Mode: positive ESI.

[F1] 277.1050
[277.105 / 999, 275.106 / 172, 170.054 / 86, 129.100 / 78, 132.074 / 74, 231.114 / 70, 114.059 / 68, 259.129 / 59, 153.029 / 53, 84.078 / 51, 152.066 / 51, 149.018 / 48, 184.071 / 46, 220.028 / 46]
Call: No confident formula. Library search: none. It comes off at 35 s.

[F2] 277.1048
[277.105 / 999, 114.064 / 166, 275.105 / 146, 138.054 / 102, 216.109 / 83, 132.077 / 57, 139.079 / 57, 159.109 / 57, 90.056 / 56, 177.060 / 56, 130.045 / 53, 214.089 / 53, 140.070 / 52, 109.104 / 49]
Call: By mass alone: 140.070 C7H10NO2+, 138.054 C7H8NO2+. No confident formula. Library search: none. It comes off at 37 s.

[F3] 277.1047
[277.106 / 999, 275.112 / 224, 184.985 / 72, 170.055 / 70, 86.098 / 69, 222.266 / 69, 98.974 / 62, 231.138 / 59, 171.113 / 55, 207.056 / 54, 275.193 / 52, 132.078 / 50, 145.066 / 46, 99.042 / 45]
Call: By mass alone: 170.055 C6H8N3O3+. No confident formula. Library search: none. It comes off at 38 s.

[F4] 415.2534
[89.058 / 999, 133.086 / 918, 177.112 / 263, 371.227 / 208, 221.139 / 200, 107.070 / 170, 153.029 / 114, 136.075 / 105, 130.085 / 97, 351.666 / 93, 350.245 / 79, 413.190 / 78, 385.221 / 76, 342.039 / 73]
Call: [M+H]+ of C18H38O10, probably Nonaethylene glycol, OCCOCCOCCOCCOCCOCCOCCOCCOCCO. It comes off at 39 s.
Peak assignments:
371.227 = C16H35O9+ loss of C2H4O
177.112 = C8H17O4+ (piece *CCOCCOCCOCCO)
133.086 = C6H13O3+ (piece *CCOCCOCCO)
107.070 = C4H11O3+ (piece *OCCOCCO)
89.058 = C4H9O2+ (piece *CCOCCO)
Possible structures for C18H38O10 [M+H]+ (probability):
Nonaethylene glycol, OCCOCCOCCOCCOCCOCCOCCOCCOCCO 0.82
OCCOCCOCCOCCOCCOCC(O)CCC(CO)(CO)CO 0.03
not listed 0.15

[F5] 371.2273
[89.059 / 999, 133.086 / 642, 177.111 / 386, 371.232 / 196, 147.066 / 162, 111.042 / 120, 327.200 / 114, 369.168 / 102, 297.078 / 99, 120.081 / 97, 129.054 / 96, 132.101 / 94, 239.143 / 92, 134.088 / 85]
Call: Tentative composition C16H35O9+. Possibly formed in the source. It comes off at 39 s.
Peak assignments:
327.200 = C14H31O8+ loss of C2H4O
177.111 = C8H17O4+ loss of C8H18O5
129.054 = C6H9O3+
89.059 = C4H9O2+

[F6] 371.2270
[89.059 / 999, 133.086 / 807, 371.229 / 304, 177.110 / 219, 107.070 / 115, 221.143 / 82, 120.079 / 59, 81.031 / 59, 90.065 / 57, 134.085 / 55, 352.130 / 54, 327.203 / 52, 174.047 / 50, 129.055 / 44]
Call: Composition C16H35O9+; not identified further. A better scan would help confirm this. It comes off at 40 s.
Peak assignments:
371.229 = C16H35O9+ (precursor)
133.086 = C6H13O3+
107.070 = C4H11O3+
89.059 = C4H9O2+

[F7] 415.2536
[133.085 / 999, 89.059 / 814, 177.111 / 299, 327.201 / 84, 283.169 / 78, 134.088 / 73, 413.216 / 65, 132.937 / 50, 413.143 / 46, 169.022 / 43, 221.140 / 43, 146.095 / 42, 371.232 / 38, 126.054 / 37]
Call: [M+H]+ of C18H38O10, probably Nonaethylene glycol, OCCOCCOCCOCCOCCOCCOCCOCCOCCO. Likely class: Organooxygen compounds. A better scan would help confirm this. It comes off at 41 s.
Peak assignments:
327.201 = C14H31O8+ (piece *OCCOCCOCCOCCOCCOCCOCCO)
177.111 = C8H17O4+ (piece *CCOCCOCCOCCO)
133.085 = C6H13O3+ (piece *CCOCCOCCO)
89.059 = C4H9O2+ (piece *CCOCCO)
Possible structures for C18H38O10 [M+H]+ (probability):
Nonaethylene glycol, OCCOCCOCCOCCOCCOCCOCCOCCOCCO 0.90
not listed 0.10

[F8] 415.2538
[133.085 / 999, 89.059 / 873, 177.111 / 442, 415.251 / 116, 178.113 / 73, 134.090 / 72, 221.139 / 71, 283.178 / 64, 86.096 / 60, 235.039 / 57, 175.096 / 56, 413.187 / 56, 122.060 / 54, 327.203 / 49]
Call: [M+H]+ of C18H38O10, probably Nonaethylene glycol, OCCOCCOCCOCCOCCOCCOCCOCCOCCO. Likely class: Organooxygen compounds. A better scan would help confirm this. It comes off at 42 s.
Peak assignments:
415.251 = C18H39O10+ (precursor)
177.111 = C8H17O4+ (piece *CCOCCOCCOCCO)
175.096 = C8H15O4+
133.085 = C6H13O3+ (piece *CCOCCOCCO)
89.059 = C4H9O2+ (piece *CCOCCO)
Possible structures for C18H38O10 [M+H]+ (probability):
Nonaethylene glycol, OCCOCCOCCOCCOCCOCCOCCOCCOCCO 0.90
not listed 0.10

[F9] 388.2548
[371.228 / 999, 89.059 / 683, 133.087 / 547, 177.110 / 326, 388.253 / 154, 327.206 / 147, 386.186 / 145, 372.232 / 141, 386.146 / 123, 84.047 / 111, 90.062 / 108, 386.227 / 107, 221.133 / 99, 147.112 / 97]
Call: [M+NH4]+ of C16H34O9; a weak lead is Octaethylene glycol, OCCOCCOCCOCCOCCOCCOCCOCCO or something close to it. It comes off at 42 s.

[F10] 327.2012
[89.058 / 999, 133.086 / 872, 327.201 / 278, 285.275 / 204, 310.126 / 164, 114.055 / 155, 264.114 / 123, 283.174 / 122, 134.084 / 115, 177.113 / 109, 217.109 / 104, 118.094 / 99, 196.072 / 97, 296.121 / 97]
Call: Tentatively heptaethylene glycol, OCCOCCOCCOCCOCCOCCOCCO (C14H30O8, [M+H]+). It comes off at 44 s.
Peak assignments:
327.201 = C14H31O8+ (precursor)
283.174 = C12H27O7+ loss of C2H4O
133.086 = C6H13O3+ loss of C8H18O5
89.058 = C4H9O2+
Possible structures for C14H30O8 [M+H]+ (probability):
heptaethylene glycol, OCCOCCOCCOCCOCCOCCOCCO 0.58
not listed 0.42

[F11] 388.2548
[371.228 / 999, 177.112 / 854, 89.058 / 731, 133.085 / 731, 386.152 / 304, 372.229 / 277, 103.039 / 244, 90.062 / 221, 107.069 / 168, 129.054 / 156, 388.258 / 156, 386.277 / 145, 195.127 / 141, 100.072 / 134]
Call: Tentative composition C16H38NO9+. A better scan would help confirm this. It comes off at 44 s.

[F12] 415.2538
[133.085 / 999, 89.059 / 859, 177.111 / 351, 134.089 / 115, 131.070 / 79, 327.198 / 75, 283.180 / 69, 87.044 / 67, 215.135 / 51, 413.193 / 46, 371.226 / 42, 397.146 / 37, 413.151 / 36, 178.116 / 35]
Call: [M+H]+ of C18H38O10, probably Nonaethylene glycol, OCCOCCOCCOCCOCCOCCOCCOCCOCCO. Likely class: Organooxygen compounds. It comes off at 44 s.
Peak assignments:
371.226 = C16H35O9+ loss of C2H4O
177.111 = C8H17O4+ (piece *CCOCCOCCOCCO)
133.085 = C6H13O3+ (piece *CCOCCOCCO)
131.070 = C6H11O3+
89.059 = C4H9O2+ (piece *CCOCCO)
87.044 = C4H7O2+
Possible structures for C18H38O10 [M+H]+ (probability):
Nonaethylene glycol, OCCOCCOCCOCCOCCOCCOCCOCCOCCO 0.83
not listed 0.17

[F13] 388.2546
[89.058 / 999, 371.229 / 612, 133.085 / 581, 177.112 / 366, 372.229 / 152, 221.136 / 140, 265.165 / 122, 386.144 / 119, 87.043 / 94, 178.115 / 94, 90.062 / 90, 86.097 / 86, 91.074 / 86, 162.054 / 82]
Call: Tentative composition C16H38NO9+. A better scan would help confirm this. It comes off at 45 s.

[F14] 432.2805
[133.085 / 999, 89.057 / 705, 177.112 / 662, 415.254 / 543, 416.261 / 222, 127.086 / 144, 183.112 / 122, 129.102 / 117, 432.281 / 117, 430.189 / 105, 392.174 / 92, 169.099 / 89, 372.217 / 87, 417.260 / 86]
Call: Tentative composition C18H42NO10+. A better scan would help confirm this. It comes off at 45 s.
Peak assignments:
432.281 = C18H42NO10+ (precursor)
415.254 = C18H39O10+ loss of NH3
177.112 = C8H17O4+
133.085 = C6H13O3+

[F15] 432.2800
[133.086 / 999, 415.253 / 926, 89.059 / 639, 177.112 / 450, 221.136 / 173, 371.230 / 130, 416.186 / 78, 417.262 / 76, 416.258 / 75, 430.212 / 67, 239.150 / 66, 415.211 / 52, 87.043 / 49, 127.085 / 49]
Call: Tentative composition C18H42NO10+. A better scan would help confirm this. It comes off at 45 s.
Peak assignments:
415.253 = C18H39O10+ loss of NH3
177.112 = C8H17O4+
133.086 = C6H13O3+
89.059 = C4H9O2+
87.043 = C4H7O2+

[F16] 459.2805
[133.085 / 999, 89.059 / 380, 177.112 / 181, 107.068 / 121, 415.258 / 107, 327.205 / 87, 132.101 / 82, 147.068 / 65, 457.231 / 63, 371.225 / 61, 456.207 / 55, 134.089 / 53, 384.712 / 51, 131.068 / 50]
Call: Tentatively decaethylene glycol, OCCOCCOCCOCCOCCOCCOCCOCCOCCOCCO (C20H42O11, [M+H]+). Likely class: Organooxygen compounds. It comes off at 45 s.
Peak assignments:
371.225 = C16H35O9+ loss of C4H8O2
177.112 = C8H17O4+
133.085 = C6H13O3+
89.059 = C4H9O2+
Possible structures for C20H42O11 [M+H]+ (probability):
decaethylene glycol, OCCOCCOCCOCCOCCOCCOCCOCCOCCOCCO 0.65
not listed 0.35

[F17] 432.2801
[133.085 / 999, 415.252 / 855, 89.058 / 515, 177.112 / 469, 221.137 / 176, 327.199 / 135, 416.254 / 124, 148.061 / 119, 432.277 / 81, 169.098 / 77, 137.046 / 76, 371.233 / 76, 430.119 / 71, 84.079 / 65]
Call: Tentative composition C18H42NO10+. A better scan would help confirm this. It comes off at 46 s.
Peak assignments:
432.277 = C18H42NO10+ (precursor)
415.252 = C18H39O10+ loss of NH3
327.199 = C14H31O8+ loss of C4H11NO2
221.137 = C10H21O5+
177.112 = C8H17O4+
133.085 = C6H13O3+
89.058 = C4H9O2+

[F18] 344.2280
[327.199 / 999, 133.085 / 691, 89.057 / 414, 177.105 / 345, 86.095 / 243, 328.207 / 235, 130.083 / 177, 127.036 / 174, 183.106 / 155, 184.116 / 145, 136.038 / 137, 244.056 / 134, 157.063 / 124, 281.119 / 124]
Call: Tentative composition C14H34NO8+. It comes off at 46 s.

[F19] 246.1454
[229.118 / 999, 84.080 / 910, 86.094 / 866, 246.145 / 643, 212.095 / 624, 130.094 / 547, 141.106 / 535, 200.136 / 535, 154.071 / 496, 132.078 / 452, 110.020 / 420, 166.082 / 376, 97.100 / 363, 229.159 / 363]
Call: Composition C10H20N3O4+; not identified further. A better scan would help confirm this. It comes off at 47 s.

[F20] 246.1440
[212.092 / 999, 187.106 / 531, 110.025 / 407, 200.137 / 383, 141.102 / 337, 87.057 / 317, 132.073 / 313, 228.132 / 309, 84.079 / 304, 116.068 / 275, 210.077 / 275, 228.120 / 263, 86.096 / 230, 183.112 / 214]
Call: Composition C10H20N3O4+; not identified further. A better scan would help confirm this. It comes off at 47 s.

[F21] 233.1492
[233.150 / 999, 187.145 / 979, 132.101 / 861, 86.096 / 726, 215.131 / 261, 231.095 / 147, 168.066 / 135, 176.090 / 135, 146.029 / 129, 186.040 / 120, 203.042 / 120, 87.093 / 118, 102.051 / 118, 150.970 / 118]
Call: Ion C10H21N2O4+, likely [M+H]+ of C10H20N2O4; structure open. It comes off at 48 s.

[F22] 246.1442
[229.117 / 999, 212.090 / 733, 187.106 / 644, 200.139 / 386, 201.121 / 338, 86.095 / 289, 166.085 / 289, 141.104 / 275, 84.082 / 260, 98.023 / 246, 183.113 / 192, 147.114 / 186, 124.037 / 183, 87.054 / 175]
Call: Likely Asparaginyl-Isoleucine, CCC(C)C(NC(=O)C(N)CC(N)=O)C(=O)O or a close isomer (C10H19N3O4, [M+H]+). It comes off at 49 s.

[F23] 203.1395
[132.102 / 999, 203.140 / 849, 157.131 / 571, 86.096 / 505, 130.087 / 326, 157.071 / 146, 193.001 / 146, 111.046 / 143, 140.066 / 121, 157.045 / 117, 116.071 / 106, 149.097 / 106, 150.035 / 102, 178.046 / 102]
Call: By mass alone: 132.102 C6H14NO2+, 86.096 C5H12N+. No confident formula. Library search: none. It comes off at 50 s.

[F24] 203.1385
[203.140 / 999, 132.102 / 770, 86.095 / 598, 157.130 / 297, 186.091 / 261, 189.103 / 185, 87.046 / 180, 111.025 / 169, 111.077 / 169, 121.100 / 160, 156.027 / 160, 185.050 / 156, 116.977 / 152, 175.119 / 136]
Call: By mass alone: 121.100 C9H13+, 86.095 C5H12N+. No confident formula. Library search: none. It comes off at 53 s.

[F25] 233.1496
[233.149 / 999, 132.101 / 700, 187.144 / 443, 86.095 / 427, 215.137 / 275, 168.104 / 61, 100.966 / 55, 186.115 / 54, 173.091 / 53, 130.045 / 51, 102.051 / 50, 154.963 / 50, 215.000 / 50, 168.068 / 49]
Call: Ion C10H21N2O4+, likely [M+H]+ of C10H20N2O4; structure open. Likely class: Carboxylic acids and derivatives. It comes off at 53 s.
Peak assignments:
233.149 = C10H21N2O4+ (precursor)
215.137 = C10H19N2O3+ loss of H2O
173.091 = C7H13N2O3+ loss of C3H8O
132.101 = C6H14NO2+ loss of C4H7NO2
86.095 = C5H12N+ loss of C5H9NO4

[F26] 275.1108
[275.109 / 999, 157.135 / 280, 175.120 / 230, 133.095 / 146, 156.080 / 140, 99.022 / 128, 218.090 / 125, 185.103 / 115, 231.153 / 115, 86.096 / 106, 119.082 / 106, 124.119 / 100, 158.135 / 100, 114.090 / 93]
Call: By mass alone: 86.096 C5H12N+. No confident formula. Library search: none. It comes off at 54 s.

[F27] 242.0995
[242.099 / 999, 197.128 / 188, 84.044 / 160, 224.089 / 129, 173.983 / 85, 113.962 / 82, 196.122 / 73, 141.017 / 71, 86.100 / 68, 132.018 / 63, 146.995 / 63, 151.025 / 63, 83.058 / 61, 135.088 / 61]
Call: Composition C9H17NNaO5+; not identified further. This ion alone may not settle the call. It comes off at 54 s.

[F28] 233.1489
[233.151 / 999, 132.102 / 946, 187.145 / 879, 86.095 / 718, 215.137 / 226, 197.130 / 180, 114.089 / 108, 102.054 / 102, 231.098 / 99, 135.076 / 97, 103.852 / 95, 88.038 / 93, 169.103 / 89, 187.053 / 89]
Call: Mass differences fit H2O to 215.137. By mass alone: 132.102 C6H14NO2+, 102.054 C4H8NO2+, 86.095 C5H12N+. No confident formula. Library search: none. It comes off at 55 s.

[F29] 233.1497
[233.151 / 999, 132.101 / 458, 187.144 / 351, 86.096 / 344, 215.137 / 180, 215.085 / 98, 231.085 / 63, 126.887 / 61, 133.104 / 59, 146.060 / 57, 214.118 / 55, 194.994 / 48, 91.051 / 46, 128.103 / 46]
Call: Mass differences fit H2O to 215.137, CH2O2 to 187.144. Tentative formulas, best first: C10H21N2O4+, score 0.83. The first would be C10H20N2O4 as [M+H]+. Assuming C10H21N2O4+: peaks explained: 215.137 C10H19N2O3+, 187.144 C9H19N2O2+, 132.101 C6H14NO2+, 86.096 C5H12N+. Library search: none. It comes off at 56 s.

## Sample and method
Source: Homo sapiens
Mass spectrometer: maXis
Study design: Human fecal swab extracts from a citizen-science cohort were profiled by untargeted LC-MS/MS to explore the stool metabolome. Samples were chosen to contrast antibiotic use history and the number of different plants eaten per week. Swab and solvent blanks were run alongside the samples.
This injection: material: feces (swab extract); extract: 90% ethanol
Study: AMG 500 09202016
Accession: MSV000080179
